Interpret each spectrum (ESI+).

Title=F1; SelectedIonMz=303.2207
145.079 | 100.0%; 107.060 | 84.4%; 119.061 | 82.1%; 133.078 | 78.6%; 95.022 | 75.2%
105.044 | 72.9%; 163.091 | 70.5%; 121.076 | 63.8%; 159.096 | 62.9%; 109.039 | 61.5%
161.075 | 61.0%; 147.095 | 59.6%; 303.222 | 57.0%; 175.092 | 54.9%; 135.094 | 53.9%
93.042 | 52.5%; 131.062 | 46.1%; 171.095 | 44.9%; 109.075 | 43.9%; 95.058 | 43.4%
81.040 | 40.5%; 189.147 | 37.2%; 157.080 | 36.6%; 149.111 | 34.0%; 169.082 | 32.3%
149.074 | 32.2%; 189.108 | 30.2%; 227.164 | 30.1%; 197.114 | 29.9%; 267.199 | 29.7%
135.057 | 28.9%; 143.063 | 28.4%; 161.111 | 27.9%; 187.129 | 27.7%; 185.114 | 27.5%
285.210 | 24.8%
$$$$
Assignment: Precursor loses H2O to 285.210, 2 H2O to 267.199. Elutes at 8 s.

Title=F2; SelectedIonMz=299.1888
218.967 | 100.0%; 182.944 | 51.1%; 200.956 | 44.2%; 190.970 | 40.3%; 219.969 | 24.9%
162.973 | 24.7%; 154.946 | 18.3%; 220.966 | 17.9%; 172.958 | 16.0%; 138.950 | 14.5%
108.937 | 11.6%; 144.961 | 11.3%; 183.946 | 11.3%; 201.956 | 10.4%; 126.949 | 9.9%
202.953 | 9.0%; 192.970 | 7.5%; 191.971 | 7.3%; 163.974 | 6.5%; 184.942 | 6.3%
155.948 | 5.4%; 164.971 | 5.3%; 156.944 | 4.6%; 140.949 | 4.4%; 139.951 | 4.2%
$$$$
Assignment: Likely inorganic or metal-containing ion. Estimated probability 0.80. Elutes at 12 s.

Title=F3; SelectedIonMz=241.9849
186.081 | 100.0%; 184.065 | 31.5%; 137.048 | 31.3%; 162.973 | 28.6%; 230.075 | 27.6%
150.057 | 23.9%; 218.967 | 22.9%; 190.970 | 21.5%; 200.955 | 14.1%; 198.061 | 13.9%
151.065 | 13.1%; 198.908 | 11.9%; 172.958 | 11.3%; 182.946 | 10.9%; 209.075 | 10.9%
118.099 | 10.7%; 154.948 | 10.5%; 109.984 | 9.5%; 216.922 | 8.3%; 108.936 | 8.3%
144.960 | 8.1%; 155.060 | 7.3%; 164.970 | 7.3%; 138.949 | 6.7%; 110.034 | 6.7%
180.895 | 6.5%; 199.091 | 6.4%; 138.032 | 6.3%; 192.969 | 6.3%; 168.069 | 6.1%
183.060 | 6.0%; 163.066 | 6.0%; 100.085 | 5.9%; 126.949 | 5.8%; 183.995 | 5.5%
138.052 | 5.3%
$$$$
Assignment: Likely inorganic or metal-containing ion. This scan alone may not settle the call. Estimated probability 0.77. Elutes at 12 s.

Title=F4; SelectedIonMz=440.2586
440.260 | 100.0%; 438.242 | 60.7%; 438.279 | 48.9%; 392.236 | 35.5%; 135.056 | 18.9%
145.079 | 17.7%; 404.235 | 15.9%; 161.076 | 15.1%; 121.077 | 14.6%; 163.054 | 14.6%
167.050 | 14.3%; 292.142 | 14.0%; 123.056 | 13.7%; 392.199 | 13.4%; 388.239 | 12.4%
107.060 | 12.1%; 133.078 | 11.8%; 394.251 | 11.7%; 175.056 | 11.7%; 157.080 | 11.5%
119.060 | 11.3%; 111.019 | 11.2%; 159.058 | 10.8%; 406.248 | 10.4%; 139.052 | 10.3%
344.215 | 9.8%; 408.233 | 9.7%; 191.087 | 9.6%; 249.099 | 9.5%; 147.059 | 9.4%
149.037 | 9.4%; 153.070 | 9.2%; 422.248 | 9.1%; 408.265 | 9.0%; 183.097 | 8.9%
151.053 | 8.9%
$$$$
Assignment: Precursor loses H2O to 422.248, CH4O to 408.233. Small ions: 123.056 C6H7N2O+, 111.019 C4H3N2O2+. Elutes at 19 s.

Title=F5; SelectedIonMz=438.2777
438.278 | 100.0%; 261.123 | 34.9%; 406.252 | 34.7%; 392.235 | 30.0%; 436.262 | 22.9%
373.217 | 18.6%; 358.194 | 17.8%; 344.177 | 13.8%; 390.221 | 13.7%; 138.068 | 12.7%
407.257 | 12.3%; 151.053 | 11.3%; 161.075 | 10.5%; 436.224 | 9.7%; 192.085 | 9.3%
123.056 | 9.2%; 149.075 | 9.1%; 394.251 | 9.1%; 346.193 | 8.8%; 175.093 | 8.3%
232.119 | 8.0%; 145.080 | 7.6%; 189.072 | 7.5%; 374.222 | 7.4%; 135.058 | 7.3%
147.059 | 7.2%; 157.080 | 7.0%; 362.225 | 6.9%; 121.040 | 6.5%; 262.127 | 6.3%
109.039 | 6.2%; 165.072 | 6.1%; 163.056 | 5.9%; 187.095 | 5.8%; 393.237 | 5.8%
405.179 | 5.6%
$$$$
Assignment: Precursor loses C2H6O to 392.235. Small ions: 109.039 C5H5N2O+. Elutes at 22 s.

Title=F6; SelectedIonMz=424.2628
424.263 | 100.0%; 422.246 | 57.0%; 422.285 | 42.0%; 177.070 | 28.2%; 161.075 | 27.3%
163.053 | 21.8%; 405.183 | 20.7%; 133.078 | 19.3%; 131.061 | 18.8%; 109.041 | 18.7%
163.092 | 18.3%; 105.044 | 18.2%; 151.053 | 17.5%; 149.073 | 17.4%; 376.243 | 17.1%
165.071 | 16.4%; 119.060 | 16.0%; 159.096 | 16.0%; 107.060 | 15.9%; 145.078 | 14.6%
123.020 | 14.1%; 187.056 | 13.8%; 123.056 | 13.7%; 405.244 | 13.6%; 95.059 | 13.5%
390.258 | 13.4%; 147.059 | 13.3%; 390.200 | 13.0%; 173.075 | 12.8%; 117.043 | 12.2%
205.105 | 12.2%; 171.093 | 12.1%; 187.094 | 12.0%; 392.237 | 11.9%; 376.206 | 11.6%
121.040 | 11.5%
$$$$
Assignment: Precursor loses CH4O to 392.237. Small ions: 123.056 C6H7N2O+, 119.060 C7H7N2+, 107.060 C6H7N2+. Elutes at 24 s.

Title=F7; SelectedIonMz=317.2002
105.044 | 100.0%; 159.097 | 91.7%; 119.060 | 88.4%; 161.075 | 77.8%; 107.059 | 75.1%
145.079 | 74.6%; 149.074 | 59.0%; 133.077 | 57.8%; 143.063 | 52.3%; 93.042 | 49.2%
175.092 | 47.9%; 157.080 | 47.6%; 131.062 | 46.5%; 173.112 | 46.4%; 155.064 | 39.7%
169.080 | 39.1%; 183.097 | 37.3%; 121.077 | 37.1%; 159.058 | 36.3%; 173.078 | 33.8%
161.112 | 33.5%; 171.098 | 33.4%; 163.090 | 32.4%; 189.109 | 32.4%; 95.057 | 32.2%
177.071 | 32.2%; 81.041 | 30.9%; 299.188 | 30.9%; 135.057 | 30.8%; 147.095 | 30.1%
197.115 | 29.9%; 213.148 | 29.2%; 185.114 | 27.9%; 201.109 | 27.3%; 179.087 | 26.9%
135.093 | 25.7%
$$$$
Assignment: Precursor loses H2O to 299.188. Elutes at 24 s.

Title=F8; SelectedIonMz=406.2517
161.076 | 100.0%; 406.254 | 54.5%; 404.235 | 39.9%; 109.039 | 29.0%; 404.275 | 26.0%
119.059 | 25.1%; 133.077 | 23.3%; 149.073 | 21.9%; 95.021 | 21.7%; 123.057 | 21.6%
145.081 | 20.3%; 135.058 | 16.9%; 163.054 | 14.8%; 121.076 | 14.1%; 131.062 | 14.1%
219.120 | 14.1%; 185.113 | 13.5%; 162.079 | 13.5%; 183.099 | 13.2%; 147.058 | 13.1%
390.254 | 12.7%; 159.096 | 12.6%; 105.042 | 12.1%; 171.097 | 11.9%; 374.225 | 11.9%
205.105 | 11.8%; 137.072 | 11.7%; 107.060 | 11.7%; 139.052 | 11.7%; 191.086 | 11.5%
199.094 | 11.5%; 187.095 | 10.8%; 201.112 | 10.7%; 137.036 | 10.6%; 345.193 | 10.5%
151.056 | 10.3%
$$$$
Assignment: Precursor loses CH4O to 374.225. Elutes at 24 s.

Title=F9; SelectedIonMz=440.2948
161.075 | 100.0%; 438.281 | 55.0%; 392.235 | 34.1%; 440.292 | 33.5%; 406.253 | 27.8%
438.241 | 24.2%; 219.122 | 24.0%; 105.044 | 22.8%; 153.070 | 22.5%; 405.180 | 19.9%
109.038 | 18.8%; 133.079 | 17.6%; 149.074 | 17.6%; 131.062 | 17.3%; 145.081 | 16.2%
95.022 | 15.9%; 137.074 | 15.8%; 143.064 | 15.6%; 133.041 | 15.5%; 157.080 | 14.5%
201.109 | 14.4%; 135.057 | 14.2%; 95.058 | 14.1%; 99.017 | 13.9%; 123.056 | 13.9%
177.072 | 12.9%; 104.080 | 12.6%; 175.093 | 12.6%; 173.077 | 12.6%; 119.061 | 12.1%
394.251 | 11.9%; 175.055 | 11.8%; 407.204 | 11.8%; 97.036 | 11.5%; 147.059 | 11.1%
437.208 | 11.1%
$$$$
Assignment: Precursor loses C2H6O to 394.251. Small ions: 123.056 C6H7N2O+, 105.044 C6H5N2+. Elutes at 27 s.

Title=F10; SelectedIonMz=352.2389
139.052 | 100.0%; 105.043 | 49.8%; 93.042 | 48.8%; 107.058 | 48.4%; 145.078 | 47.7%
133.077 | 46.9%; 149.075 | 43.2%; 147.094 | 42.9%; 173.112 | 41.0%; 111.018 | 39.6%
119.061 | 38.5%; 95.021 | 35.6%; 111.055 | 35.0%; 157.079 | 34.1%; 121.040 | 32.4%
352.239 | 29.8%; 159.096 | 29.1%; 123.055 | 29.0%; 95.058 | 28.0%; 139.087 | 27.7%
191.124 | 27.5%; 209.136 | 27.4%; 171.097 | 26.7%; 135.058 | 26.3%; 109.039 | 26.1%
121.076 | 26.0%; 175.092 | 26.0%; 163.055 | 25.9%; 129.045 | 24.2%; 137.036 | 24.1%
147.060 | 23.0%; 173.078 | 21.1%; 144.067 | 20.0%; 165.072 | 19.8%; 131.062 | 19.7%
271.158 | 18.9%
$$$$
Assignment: Small ions: 129.045 C8H5N2+, 123.055 C6H7N2O+. Elutes at 28 s.

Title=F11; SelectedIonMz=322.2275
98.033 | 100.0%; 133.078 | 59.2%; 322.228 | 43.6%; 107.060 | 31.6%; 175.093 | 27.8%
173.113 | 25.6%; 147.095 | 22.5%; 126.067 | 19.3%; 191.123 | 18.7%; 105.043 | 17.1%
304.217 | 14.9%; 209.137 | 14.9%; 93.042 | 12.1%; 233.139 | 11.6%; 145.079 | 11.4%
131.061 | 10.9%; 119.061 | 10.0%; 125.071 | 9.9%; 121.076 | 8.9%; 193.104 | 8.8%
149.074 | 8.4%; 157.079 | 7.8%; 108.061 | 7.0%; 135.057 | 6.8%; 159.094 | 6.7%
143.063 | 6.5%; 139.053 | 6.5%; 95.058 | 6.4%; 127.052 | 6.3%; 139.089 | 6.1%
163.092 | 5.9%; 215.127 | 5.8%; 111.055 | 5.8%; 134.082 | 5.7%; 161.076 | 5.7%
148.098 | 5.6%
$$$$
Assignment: Precursor loses H2O to 304.217. Small ions: 119.061 C7H7N2+, 111.055 C5H7N2O+. Elutes at 36 s.

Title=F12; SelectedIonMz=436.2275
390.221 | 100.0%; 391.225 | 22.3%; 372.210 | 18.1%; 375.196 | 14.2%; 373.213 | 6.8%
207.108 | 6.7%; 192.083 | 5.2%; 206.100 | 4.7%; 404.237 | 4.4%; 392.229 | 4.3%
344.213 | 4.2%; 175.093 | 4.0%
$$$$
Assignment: Precursor loses CH2O2 to 390.221, CH2O2 + H2O to 372.210. Tentative formulas, best first: C22H34N3O4S+ 0.50. Elutes at 37 s.

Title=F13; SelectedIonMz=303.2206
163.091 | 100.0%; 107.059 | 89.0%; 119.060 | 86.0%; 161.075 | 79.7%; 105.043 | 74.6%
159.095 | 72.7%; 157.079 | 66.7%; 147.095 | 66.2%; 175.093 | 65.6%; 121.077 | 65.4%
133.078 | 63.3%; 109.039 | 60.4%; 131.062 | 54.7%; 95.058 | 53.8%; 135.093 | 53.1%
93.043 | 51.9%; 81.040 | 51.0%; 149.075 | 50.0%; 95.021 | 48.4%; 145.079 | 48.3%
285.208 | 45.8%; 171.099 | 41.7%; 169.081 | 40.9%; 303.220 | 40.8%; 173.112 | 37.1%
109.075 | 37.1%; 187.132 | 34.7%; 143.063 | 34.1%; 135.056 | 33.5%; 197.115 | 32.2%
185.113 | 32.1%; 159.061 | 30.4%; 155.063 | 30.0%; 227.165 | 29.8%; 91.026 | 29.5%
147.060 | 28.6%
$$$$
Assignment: Unassigned. Elutes at 42 s.

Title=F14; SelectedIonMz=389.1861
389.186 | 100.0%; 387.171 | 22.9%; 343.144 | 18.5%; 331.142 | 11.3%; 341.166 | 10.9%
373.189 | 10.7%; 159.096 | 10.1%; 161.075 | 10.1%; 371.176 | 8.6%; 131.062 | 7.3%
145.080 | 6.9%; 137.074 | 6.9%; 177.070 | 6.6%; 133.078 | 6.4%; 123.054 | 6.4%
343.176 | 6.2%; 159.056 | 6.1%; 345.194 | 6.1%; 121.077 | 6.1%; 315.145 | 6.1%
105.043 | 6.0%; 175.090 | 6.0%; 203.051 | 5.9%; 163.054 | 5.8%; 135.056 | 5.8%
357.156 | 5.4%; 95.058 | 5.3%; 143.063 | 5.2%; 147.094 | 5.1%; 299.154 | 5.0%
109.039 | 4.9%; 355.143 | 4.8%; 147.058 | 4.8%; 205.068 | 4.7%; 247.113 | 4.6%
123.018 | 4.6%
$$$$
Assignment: Tentative composition C24H25N2O3+. This scan alone may not settle the call. Elutes at 44 s.

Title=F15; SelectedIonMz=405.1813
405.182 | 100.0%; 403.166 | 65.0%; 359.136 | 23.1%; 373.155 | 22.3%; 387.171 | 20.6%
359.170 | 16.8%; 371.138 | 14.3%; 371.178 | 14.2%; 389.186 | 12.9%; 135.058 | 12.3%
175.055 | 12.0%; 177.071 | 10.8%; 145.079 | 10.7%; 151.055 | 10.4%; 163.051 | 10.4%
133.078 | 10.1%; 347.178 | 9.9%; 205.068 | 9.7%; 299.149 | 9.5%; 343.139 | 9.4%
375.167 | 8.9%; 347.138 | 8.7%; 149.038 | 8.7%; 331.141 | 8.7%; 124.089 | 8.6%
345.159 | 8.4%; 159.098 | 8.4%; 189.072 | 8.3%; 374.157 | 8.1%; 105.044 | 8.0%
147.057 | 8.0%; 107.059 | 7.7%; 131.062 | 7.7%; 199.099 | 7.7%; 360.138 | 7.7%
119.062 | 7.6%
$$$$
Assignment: Tentative composition C24H25N2O4+. Elutes at 47 s.

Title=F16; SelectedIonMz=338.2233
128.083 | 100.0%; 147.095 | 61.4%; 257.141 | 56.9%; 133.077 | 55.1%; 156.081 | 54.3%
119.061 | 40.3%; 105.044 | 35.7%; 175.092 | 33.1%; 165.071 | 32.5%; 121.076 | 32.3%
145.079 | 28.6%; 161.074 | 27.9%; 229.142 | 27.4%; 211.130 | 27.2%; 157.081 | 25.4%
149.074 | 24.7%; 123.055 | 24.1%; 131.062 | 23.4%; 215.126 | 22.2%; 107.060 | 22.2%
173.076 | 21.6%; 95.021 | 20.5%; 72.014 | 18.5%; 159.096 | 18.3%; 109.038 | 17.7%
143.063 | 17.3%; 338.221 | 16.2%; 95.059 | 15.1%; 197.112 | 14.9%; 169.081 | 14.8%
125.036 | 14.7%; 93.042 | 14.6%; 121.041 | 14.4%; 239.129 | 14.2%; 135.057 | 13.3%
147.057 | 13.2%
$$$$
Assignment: Small ions: 156.081 C11H10N+, 123.055 C6H7N2O+, 119.061 C7H7N2+. Elutes at 48 s.

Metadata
Organism: Sarcophyton glaucum
MS platform: maXis
Preparation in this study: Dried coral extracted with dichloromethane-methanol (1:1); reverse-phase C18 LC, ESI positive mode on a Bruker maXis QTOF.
Extract: dichloromethane-methanol (1:1)
Material: soft coral, dried
Setting: marine, 5-30 m depth
Method: C18 reverse phase, ESI positive, maXis
Data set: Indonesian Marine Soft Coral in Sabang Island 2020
